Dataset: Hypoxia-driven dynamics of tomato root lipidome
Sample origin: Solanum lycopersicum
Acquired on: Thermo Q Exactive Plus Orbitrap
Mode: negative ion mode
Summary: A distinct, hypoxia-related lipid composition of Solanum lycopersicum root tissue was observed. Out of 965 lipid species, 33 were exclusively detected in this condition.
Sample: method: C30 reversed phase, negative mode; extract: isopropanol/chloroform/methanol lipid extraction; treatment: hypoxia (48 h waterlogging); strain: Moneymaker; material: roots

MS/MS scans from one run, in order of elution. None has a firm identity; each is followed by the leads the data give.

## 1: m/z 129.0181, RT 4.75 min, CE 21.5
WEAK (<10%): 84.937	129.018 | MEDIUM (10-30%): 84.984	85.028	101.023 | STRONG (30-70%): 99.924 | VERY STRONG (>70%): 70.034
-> Likely inorganic or metal-containing ion. A better scan would help confirm this. Confidence 0.78. The spectrum may be mixed.

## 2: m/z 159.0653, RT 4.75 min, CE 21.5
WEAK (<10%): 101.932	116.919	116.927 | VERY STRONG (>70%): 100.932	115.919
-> Likely inorganic or metal-containing ion. Confidence 0.80. The spectrum may be mixed.

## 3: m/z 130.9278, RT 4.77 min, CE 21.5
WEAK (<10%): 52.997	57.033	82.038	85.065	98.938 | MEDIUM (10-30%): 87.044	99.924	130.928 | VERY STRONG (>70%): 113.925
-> Likely inorganic or metal-containing ion. Confidence 0.80.

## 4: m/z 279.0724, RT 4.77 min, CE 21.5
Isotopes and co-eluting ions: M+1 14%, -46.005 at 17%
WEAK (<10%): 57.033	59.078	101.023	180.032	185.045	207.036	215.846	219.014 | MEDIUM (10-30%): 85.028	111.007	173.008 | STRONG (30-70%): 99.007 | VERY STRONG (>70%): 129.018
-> Composition C10H15O9-; not identified further.

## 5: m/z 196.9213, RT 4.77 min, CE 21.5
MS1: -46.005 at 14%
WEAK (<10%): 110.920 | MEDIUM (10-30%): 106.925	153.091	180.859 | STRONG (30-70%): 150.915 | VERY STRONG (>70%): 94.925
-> Likely inorganic or metal-containing ion. Confidence 0.80.

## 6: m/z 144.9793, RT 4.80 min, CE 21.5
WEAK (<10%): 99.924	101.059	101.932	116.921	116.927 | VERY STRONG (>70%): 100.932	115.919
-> Likely inorganic or metal-containing ion. Confidence 0.80. The spectrum may be mixed.

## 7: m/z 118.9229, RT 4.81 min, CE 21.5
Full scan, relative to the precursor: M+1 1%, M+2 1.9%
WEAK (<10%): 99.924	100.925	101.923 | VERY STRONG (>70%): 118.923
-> Likely inorganic or metal-containing ion. Confidence 0.80.

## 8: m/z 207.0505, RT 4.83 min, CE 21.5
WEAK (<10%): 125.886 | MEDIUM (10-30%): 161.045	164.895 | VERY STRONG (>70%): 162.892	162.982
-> Likely inorganic or metal-containing ion. Confidence 0.80. The spectrum may be mixed.

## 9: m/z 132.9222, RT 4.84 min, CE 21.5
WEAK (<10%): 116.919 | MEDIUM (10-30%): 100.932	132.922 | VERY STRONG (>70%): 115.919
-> Likely inorganic or metal-containing ion. A better scan would help confirm this. Confidence 0.77.

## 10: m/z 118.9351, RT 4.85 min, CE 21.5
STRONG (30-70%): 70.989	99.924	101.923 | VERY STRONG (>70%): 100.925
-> Likely inorganic or metal-containing ion. Confidence 0.80. The spectrum may be mixed.

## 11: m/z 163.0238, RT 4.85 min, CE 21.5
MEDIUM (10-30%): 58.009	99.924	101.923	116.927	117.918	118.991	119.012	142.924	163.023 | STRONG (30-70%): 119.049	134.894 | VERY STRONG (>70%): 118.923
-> Likely inorganic or metal-containing ion. Confidence 0.80. The spectrum may be mixed.

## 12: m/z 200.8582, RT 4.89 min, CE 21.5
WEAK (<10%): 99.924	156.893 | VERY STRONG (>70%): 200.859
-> Likely inorganic or metal-containing ion. A better scan would help confirm this. Confidence 0.78.

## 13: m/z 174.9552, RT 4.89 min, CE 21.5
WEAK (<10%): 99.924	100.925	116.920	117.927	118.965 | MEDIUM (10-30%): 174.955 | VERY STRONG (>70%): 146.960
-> Likely inorganic or metal-containing ion. Confidence 0.80.

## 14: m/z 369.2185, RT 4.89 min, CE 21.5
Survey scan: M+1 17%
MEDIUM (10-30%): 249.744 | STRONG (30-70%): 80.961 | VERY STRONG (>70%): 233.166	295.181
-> Ion formula probably C22H29N2O3-. A better scan would help confirm this. Confidence 0.79.
Peaks:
  295.181 C19H23N2O- loss of C3H6O2
  233.166 C14H21N2O-

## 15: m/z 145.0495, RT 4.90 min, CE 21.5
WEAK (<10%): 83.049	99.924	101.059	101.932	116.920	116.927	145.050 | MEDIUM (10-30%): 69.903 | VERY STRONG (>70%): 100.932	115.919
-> Likely inorganic or metal-containing ion. Confidence 0.80. The spectrum may be mixed.

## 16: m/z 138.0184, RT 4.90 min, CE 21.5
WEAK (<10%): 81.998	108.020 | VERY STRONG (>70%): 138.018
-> Likely inorganic or metal-containing ion. A better scan would help confirm this. Confidence 0.78.

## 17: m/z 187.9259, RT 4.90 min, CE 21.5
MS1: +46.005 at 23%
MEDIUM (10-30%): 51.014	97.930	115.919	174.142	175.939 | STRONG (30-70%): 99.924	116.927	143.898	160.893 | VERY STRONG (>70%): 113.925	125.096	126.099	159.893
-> Likely inorganic or metal-containing ion. Confidence 0.80.

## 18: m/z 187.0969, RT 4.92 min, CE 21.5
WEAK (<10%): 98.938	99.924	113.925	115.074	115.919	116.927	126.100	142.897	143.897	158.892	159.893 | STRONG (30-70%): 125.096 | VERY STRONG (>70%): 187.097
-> Likely inorganic or metal-containing ion. A better scan would help confirm this. Confidence 0.78.

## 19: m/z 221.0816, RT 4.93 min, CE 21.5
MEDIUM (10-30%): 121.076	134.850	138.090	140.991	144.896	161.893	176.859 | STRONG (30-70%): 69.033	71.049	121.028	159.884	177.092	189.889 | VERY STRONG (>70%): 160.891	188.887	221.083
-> Ion formula probably C12H13O4-. The spectrum may be mixed.

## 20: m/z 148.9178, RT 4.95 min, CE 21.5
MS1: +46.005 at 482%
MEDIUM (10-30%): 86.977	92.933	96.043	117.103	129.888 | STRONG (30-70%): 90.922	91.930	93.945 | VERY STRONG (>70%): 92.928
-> Likely inorganic or metal-containing ion. Confidence 0.80.

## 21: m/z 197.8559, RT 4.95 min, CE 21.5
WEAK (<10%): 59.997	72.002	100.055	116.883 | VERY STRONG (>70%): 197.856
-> Likely inorganic or metal-containing ion. A better scan would help confirm this. Confidence 0.78.

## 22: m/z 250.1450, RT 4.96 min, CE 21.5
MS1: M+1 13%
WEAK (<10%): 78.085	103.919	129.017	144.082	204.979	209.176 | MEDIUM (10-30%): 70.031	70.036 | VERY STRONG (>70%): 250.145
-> Likely inorganic or metal-containing ion. A better scan would help confirm this. Confidence 0.78.

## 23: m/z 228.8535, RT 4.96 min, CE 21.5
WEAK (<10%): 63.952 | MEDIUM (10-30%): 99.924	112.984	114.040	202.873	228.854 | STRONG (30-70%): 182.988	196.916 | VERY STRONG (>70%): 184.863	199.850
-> Likely inorganic or metal-containing ion. Confidence 0.80.

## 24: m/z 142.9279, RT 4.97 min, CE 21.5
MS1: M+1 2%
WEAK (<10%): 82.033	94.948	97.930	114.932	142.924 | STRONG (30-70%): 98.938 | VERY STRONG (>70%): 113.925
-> Likely inorganic or metal-containing ion. A better scan would help confirm this. Confidence 0.78.

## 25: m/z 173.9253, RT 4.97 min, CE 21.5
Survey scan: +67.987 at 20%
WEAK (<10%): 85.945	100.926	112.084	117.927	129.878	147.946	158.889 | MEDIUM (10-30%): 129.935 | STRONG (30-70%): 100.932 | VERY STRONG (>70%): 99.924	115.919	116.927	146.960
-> Likely inorganic or metal-containing ion. Confidence 0.80.
